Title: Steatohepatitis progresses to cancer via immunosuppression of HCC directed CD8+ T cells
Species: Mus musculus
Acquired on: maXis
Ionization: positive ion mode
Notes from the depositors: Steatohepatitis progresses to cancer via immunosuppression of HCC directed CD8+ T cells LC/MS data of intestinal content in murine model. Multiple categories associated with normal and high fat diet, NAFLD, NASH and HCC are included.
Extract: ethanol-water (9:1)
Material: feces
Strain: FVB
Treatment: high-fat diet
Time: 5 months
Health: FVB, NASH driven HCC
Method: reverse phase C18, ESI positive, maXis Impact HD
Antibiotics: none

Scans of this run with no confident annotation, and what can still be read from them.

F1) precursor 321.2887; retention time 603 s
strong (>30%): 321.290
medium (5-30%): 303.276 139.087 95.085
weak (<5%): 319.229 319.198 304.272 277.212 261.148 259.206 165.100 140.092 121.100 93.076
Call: Best ion formula, uncertain: C20H37N2O+.

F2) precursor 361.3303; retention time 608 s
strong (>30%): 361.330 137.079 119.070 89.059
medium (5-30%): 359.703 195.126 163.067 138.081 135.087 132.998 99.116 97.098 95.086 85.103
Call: Best ion formula, uncertain: C21H45O4+. Confidence 0.60.
Possible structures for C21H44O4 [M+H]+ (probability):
  1-(2-hexyldecoxy)-3-(2-hydroxyethoxy)propan-2-ol, CCCCCCCCC(CCCCCC)COCC(O)COCCO: 20%
  3-(2-hexadecoxyethoxy)propane-1,2-diol, CCCCCCCCCCCCCCCCOCCOCC(O)CO: 10%
  1-hexadecoxy-3-(2-hydroxyethoxy)propan-2-ol, CCCCCCCCCCCCCCCCOCC(O)COCCO: 5%
  2-[2-(2-pentadecoxyethoxy)ethoxy]ethanol, CCCCCCCCCCCCCCCOCCOCCOCCO: 5%
  2-methoxy-3-(12-pentoxydodecoxy)propan-1-ol, CCCCCOCCCCCCCCCCCCOCC(CO)OC: 3%
  other: 57%
Annotated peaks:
  361.330 C21H45O4+ (precursor)
  137.079 C5H13O4+
  119.070 C5H11O3+
  99.116 C7H15+
  95.086 C7H11+

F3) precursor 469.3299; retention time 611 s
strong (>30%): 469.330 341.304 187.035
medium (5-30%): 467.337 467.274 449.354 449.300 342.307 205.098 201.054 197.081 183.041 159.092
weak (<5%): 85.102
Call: Best ion formula, uncertain: C30H45O4+. This scan alone may not settle the call.

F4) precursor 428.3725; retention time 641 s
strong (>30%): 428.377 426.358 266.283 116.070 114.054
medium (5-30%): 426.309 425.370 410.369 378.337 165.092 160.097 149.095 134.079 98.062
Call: Tentative formulas, best first: C25H50NO4+, score 0.72. If right, neutral C25H49NO4, [M+H]+. Assuming C25H50NO4+: fragments: 378.337 C24H44NO2+, 266.283 C18H36N+, 165.092 C10H13O2+, 160.097 C7H14NO3+, 149.095 C10H13O+, 116.070 C5H10NO2+, 114.054 C5H8NO2+.

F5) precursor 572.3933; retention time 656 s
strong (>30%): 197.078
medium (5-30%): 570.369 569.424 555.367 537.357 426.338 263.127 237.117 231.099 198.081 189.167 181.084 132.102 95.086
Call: Best ion formula, uncertain: C34H54NO6+. Some main peaks are unassigned, so the spectrum may be mixed.

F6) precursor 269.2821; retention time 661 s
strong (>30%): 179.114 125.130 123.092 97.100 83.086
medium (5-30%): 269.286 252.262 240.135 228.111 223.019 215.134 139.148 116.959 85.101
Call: Ion formula C18H37O+; adduct and structure open. Some main peaks are unassigned, so the spectrum may be mixed.

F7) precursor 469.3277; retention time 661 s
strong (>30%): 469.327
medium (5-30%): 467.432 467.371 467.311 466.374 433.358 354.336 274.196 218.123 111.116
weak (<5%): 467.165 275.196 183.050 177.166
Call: Best ion formula, uncertain: C30H45O4+.

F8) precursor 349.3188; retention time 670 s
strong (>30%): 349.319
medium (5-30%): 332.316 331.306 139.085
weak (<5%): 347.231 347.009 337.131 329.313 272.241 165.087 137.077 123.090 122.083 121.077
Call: Mass differences fit HF to 329.313.

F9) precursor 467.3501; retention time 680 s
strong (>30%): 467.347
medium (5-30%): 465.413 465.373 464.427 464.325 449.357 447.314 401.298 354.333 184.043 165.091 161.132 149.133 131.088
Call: Best ion formula, uncertain: C29H48NaO3+. Another ion of the same compound would help confirm this.

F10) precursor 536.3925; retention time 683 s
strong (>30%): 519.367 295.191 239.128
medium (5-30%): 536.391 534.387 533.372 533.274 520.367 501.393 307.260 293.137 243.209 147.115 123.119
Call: Mass differences fit NH3 to 519.367.

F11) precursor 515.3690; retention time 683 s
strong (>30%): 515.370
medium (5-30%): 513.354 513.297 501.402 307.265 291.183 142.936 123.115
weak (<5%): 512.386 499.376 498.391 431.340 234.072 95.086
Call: Best ion formula, uncertain: C30H52NaO5+. Another ion of the same compound would help confirm this.

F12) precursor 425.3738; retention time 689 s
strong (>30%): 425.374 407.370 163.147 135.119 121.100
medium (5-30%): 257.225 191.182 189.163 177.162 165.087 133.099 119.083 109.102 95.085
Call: Ion formula C30H49O+; adduct and structure open.

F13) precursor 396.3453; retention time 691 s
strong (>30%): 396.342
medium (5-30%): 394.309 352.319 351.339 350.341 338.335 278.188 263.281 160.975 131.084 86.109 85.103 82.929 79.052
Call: Best ion formula, uncertain: C24H46NO3+.

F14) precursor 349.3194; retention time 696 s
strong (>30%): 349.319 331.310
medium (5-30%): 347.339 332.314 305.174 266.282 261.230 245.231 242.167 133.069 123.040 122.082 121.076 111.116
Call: Best ion formula, uncertain: C22H41N2O+. Confidence 0.84.
Annotated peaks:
  349.319 C22H41N2O+ (precursor)
  331.310 C22H39N2+ (loss of H2O)
  266.282 C18H36N+ (loss of C4H5NO)
  261.230 C17H29N2+ (loss of C5H12O)
  121.076 C7H9N2+
  111.116 C8H15+

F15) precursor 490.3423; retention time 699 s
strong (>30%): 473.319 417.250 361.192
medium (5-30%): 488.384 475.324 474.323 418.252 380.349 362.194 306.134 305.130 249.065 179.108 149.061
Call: Best ion formula, uncertain: C29H49NO3P+. Another ion of the same compound would help confirm this. Confidence 0.68.
Annotated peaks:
  473.319 C29H46O3P+ (loss of NH3)
  361.192 C21H30O3P+
  305.130 C17H22O3P+
  249.065 C13H14O3P+

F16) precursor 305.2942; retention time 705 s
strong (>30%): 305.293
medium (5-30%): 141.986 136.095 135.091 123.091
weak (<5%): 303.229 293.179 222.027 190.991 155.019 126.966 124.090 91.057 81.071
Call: Best ion formula, uncertain: C20H37N2+.

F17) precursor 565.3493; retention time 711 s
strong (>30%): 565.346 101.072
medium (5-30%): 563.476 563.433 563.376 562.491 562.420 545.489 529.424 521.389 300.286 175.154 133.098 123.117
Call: Small ions: 123.117 C9H15+, 101.072 C4H9N2O+.

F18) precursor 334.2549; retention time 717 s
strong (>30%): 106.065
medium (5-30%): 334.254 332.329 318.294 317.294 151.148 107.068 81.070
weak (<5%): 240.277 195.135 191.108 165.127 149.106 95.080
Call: Tentative formulas, best first: C17H36NO5+, score 0.10. Small ions: 151.148 C11H19+, 106.065 C7H8N+, 81.070 C6H9+.

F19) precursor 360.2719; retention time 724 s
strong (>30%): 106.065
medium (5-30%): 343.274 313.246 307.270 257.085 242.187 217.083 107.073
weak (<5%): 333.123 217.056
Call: Tentative formulas, best first: C19H38NO5+, score 0.25. Small ions: 106.065 C7H8N+.

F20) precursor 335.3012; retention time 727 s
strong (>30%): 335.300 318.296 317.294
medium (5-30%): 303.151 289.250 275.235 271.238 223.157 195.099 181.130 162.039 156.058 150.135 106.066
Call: Small ions: 106.066 C7H8N+.

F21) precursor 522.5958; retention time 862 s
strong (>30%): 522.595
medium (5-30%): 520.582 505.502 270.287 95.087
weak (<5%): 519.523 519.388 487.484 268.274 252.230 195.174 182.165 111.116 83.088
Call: Small ions: 111.116 C8H15+.

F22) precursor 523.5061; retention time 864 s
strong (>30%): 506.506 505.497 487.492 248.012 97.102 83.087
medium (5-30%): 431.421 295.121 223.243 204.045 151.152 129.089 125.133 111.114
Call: Best ion formula, uncertain: C34H67O3+.

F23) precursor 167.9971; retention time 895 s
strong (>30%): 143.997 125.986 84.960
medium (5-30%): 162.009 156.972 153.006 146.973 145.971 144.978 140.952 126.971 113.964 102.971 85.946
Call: Reads as inorganic or metal-containing ion. Confidence 0.80.

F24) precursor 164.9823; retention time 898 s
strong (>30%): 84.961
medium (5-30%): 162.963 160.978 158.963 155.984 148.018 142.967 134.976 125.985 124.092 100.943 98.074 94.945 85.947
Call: No annotation.

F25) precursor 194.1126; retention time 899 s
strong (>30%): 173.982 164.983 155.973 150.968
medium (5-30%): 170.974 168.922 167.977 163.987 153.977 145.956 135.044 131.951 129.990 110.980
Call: No annotation.

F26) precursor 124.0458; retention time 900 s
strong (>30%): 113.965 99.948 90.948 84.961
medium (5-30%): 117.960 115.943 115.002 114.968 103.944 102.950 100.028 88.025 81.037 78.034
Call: No annotation.
